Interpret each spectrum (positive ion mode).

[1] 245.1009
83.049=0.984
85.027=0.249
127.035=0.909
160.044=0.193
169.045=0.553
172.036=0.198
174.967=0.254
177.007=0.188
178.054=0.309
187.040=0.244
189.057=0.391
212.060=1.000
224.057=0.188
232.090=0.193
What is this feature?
Tentative composition C11H17O6+. A better scan would help confirm this. Some main peaks are unassigned, so the spectrum may be mixed. Elutes at 1.8 min.

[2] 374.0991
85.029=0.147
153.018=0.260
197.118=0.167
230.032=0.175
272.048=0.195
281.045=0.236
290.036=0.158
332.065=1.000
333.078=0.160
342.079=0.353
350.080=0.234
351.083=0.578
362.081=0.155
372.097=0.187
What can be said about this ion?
By mass alone: 85.029 C4H5O2+. Elutes at 2.0 min.

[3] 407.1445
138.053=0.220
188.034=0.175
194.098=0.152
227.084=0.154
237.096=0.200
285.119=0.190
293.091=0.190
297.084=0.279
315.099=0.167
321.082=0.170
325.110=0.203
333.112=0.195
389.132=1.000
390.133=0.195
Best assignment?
Precursor loses H2O to 389.132. Elutes at 2.1 min.

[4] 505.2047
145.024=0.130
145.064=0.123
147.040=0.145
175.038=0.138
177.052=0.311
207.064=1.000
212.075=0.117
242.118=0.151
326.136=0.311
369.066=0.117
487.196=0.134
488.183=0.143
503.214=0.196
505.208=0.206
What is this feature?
Precursor loses H2O to 487.196. Formula candidates: C25H28F3N4O4+, score 0.09. Elutes at 2.1 min.

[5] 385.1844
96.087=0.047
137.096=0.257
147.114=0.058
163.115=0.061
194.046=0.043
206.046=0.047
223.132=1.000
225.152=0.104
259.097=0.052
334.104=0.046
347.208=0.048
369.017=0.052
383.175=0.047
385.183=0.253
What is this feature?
Ion C19H29O8+, likely [M+H]+ of C19H28O8; structure open. A better scan would help confirm this. Estimated probability 0.71. Elutes at 2.2 min.
Assigned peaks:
137.096 = C9H13O+
223.132 = C13H19O3+ (loss of C6H10O5)
385.183 = C19H29O8+ precursor

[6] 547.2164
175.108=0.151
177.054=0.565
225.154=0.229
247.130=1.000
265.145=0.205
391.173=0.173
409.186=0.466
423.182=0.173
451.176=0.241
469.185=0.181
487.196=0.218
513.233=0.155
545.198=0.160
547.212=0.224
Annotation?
Precursor loses C2H4O2 to 487.196. Elutes at 2.4 min.

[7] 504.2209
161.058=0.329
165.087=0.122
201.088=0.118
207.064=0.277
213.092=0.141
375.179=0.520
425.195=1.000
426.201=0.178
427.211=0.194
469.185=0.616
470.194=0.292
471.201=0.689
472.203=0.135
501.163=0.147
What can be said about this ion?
Precursor loses H2O + NH3 to 469.185, C5H7NO3 to 375.179. Formula candidates: C24H35NNaO9+, score 0.09. Elutes at 2.6 min.

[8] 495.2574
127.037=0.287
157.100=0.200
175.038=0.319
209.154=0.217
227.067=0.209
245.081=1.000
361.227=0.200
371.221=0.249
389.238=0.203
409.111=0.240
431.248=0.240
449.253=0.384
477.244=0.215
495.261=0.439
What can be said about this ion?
Precursor loses H2O to 477.244, CH2O2 to 449.253. Elutes at 2.9 min.

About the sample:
Organism: Citrus sinensis
MS platform: maXis 4G
Preparation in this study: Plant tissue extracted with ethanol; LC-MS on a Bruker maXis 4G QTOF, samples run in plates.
Strain: Valencia
Genotype: rootstock: Swingle
Material: Leaf
Hlb disease rating: 3
Data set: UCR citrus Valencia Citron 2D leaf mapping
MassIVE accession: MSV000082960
